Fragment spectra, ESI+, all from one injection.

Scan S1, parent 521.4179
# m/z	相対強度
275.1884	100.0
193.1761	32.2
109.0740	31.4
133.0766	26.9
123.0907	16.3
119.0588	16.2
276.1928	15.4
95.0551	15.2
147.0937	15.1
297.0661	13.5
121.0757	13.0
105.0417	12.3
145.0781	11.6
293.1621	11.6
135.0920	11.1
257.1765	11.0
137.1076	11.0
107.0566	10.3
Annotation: Small ions: 137.1076 C8H13N2+, 135.0920 C8H11N2+, 133.0766 C8H9N2+, 121.0757 C7H9N2+. Retention 5.4 min.

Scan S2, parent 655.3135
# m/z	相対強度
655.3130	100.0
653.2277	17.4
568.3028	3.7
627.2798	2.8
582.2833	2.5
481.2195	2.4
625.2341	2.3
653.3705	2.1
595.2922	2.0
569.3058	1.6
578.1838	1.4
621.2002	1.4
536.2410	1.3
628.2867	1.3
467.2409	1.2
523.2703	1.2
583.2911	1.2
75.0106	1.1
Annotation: Precursor loses C2H4 to 627.2798, C2H4O2 to 595.2922. Retention 5.3 min.

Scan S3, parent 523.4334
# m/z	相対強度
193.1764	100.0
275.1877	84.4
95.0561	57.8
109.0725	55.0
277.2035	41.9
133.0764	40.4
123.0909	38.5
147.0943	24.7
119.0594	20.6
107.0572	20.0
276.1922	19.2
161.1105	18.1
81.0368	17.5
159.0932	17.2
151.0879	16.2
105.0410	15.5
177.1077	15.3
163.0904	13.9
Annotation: Small ions: 133.0764 C8H9N2+. Retention 5.3 min.

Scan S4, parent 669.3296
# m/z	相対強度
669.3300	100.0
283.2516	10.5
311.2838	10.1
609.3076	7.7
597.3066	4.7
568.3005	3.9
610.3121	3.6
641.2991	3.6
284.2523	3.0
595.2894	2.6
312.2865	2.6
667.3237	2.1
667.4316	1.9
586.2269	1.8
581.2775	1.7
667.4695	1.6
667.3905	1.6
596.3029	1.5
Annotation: The ion is C38H45N4O7+. A better scan would help confirm this. Retention 5.5 min.

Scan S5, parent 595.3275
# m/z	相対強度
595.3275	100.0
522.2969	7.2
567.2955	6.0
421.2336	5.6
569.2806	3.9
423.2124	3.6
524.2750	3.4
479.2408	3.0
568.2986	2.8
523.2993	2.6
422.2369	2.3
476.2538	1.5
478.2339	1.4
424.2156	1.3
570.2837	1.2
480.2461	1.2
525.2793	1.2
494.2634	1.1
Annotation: Precursor loses C2H4 to 567.2955. Retention 5.2 min.

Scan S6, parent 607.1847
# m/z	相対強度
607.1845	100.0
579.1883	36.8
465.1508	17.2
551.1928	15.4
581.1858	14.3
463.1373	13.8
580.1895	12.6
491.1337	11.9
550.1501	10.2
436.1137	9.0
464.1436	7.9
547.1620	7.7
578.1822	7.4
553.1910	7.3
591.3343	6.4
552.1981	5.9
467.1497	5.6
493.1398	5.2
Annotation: Precursor loses CO to 579.1883, C2H4O2 to 547.1620. Retention 5.1 min.

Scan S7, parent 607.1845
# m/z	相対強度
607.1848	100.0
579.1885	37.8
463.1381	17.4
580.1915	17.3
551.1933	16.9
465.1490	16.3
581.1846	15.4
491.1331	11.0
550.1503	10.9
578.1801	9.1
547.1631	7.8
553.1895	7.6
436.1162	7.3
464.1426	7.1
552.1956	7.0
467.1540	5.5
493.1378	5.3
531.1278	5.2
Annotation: Precursor loses CO to 579.1885, C2H4O2 to 547.1631. Retention 5.1 min.

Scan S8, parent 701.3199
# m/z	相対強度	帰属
614.3096	100.0
701.3193	58.6	precursor
615.3132	43.0
637.2662	41.4	C36H37N4O7+
567.2592	30.8
638.2695	18.6
669.2927	17.3	C37H41N4O8+
613.3030	14.6	C35H41N4O6+
568.2630	13.1
577.2448	10.0	C33H37O9+
609.2697	9.2	C35H37N4O6+
616.3156	8.8
583.2882	8.1
670.2956	7.9
527.2629	7.8	C30H39O8+
641.2977	7.8	C36H41N4O7+
555.2957	7.7
578.2497	6.9	C31H36N3O8+
Annotation: Likely formula C38H44N4O9 ([M+H]+, ion C38H45N4O9+). Retention 5.1 min.

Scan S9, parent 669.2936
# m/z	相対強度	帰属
582.2833	100.0
583.2854	42.0
669.2927	38.5	precursor
581.2750	18.8	C34H37N4O5+
637.2653	16.7	C36H37N4O7+
609.2697	15.3	C35H37N4O6+
651.2806	14.6	C37H39N4O7+
481.2184	11.9
577.2462	11.2
612.2938	9.4
283.2514	8.4
553.2752	7.9
638.2708	7.8
580.2673	7.6
311.2837	7.0
610.2747	6.9
584.2901	6.4
578.2495	6.2	C31H36N3O8+
Annotation: Likely formula C37H40N4O8 ([M+H]+, ion C37H41N4O8+). Retention 5.1 min.

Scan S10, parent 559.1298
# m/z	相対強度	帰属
559.1299	100.0	precursor
357.0596	13.8
333.1936	8.2
301.0473	7.3
225.0440	6.9
223.0474	6.5
225.0285	6.2
286.9956	5.6
358.0602	5.2
227.0249	5.2
299.0520	4.1	C20H11OS+
355.0602	4.0
356.0609	4.0
284.9960	3.9
285.9978	3.9	C9H4ClN6NaO2+•
224.0486	3.8
300.0496	3.6
226.0257	2.6
Annotation: Ion formula probably C26H25ClN6NaO3S+. A better scan would help confirm this. Retention 5.1 min.
Candidates for C26H25ClN6O3S [M+Na]+, with the chance of each: N#CCCN(C1CCCC1)S(=O)(=O)c1ccc(Nc2ncc3c(n2)-c2ccc(Cl)cc2NC(=O)C3)cc1, p=8%; [C-]#[N+]CCN(C1CCCC1)S(=O)(=O)c1ccc(Nc2ncc3c(n2)-c2ccc(Cl)cc2NC(=O)C3)cc1, p=3%; something else, p=89%

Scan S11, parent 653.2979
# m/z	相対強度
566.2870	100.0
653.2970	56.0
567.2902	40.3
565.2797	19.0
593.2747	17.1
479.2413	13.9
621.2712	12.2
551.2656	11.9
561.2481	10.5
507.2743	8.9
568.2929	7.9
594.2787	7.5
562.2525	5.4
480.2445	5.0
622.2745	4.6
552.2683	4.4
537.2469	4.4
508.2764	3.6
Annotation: Likely formula C37H40N4O7 ([M+H]+, ion C37H41N4O7+). Retention 5.5 min.

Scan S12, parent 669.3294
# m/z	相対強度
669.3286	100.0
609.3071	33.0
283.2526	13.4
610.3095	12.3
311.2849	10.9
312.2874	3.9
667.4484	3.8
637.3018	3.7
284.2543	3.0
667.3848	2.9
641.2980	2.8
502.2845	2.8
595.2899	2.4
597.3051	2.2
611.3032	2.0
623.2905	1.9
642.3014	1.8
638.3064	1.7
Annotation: Likely formula C38H44N4O7 ([M+H]+, ion C38H45N4O7+). Retention 5.5 min.

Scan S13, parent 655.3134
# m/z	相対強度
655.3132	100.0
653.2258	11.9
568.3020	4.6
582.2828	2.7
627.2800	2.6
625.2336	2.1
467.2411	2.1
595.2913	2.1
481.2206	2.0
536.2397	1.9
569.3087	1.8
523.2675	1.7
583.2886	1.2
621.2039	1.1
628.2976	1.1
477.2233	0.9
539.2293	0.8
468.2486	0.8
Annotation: Precursor loses C2H4 to 627.2800, C2H4O2 to 595.2913. Retention 5.3 min.

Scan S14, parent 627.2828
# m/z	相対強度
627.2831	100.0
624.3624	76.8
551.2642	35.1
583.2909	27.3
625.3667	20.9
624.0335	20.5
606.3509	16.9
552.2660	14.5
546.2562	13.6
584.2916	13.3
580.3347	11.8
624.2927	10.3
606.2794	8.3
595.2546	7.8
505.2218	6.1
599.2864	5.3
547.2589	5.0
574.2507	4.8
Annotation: Precursor loses CH4O to 595.2546, CO2 to 583.2909. Retention 5.4 min.

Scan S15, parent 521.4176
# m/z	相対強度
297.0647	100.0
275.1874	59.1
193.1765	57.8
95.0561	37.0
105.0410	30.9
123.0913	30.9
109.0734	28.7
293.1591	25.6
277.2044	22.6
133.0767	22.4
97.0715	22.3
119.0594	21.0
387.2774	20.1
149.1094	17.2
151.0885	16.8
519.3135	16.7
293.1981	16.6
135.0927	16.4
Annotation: Small ions: 123.0913 C7H11N2+. Retention 5.4 min.

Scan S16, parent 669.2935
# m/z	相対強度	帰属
582.2833	100.0
669.2945	40.7	precursor
583.2847	36.9
581.2728	16.9
609.2731	16.6
651.2825	15.6	C37H39N4O7+
637.2640	14.9	C36H37N4O7+
591.2587	14.8	C35H35N4O5+
577.2435	12.8	C34H33N4O5+
481.2233	12.4
283.2532	12.3
311.2827	10.5
567.2598	9.9	C33H35N4O5+
638.2655	8.4
612.2954	8.3
553.2731	7.7
610.2775	7.3
584.2904	6.9
Annotation: Likely formula C37H40N4O8 ([M+H]+, ion C37H41N4O8+). Retention 5.2 min.

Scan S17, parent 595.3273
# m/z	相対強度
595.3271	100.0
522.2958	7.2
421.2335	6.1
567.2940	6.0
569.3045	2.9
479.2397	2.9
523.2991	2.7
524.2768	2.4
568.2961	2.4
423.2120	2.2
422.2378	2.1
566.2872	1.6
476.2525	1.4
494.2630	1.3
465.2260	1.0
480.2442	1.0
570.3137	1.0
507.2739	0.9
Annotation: Precursor loses C2H4 to 567.2940. Retention 5.2 min.

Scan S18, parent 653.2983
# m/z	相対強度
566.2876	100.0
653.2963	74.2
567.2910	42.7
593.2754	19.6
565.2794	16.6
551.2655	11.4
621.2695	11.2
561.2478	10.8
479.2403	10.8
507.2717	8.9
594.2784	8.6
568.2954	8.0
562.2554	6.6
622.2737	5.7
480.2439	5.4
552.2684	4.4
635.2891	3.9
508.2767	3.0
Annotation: Likely formula C37H40N4O7 ([M+H]+, ion C37H41N4O7+). Retention 5.5 min.

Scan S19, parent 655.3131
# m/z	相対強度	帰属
655.3130	100.0	precursor
595.2901	11.3	C35H39N4O5+
623.2847	8.4	C36H39N4O6+
552.2740	5.5	C35H38NO5+
596.2929	5.1
653.2961	5.1
608.2616	4.2	C35H36N4O6+•
566.2859	4.1	C31H40N3O7+
609.2679	3.6
624.2916	3.0
553.2756	2.3
549.2484	2.0	C33H33N4O4+
537.2452	2.0	C29H35N3O7+•
581.2375	1.9	C33H33N4O6+
567.2884	1.8
581.2762	1.8	C34H37N4O5+
493.2531	1.5	C35H31N3+•
653.5303	1.5
Annotation: Ion formula probably C37H43N4O7+. Retention 5.1 min.
Candidates for C37H42N4O7 [M+H]+, with the chance of each: C=Cc1c2[nH]c(c1C)C=C1NC(=C(C(=O)C(=O)OC)c3[nH]c(c(C)c3C(=O)OC)C=c3[nH]c(c(C)c3CC)=C2)C(CCC(=O)OC)C1C, p=7%; C=Cc1c(C)c2cc3[nH]c(cc4nc(c(CC(=O)OC)c5nc(cc1[nH]2)C(C)=C5C(=O)OC)C(CCC(=O)OC)C4C)c(C)c3CCO, p=4%; something else, p=89%

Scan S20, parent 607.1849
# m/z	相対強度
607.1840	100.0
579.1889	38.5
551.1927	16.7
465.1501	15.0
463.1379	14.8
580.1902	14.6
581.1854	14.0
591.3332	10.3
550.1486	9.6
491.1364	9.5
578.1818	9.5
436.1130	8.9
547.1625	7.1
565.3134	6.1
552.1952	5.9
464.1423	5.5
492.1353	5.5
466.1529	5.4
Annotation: Precursor loses CO to 579.1889, C2H4O2 to 547.1625. Retention 5.1 min.

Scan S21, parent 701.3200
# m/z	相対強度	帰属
614.3099	100.0
701.3194	57.0	precursor
615.3131	40.4
637.2662	39.5	C36H37N4O7+
567.2590	31.4
638.2695	18.7
669.2925	17.2	C37H41N4O8+
613.3013	14.4	C35H41N4O6+
568.2643	13.9
577.2441	12.1	C33H37O9+
609.2710	10.8	C35H37N4O6+
583.2889	8.8
527.2629	8.6	C30H39O8+
641.2976	7.8	C36H41N4O7+
616.3170	7.7
555.2957	7.6
578.2486	7.2	C31H36N3O8+
610.2761	7.1	C32H40N3O9+
Annotation: Likely formula C38H44N4O9 ([M+H]+, ion C38H45N4O9+). Retention 5.1 min.

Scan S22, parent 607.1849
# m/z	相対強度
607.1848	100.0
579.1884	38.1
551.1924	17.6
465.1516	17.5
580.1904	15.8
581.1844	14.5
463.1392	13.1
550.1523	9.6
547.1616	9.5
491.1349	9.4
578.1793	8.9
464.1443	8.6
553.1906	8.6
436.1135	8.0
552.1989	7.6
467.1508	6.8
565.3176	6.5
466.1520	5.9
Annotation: Precursor loses CO to 579.1884, C2H4O2 to 547.1616. Retention 5.2 min.

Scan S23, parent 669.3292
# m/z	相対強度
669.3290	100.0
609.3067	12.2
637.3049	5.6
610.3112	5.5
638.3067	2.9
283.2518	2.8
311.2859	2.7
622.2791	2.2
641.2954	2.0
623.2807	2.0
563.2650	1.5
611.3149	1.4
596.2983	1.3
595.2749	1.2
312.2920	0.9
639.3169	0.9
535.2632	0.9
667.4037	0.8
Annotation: Likely formula C38H44N4O7 ([M+H]+, ion C38H45N4O7+). Retention 5.3 min.

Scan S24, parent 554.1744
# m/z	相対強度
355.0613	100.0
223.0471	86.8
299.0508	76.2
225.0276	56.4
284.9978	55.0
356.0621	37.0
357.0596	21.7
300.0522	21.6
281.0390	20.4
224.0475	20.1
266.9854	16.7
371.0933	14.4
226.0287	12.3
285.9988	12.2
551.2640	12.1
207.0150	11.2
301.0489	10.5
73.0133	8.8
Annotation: No confident match or formula. Retention 5.0 min.

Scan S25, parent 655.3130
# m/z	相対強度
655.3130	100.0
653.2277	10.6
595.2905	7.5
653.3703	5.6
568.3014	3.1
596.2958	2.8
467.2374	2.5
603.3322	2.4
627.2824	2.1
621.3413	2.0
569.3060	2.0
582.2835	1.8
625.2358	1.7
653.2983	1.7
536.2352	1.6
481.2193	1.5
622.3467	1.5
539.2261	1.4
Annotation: Precursor loses C2H4 to 627.2824, C2H4O2 to 595.2905. Retention 5.2 min.

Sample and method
Organism: Lyngbya semiplena
Instrument: impact HD
Extract: dichloromethane-methanol (2:1)
Setting: Panama
Material: cyanobacterial biomass
Dataset: Moorena bouillonii extracts
Accession: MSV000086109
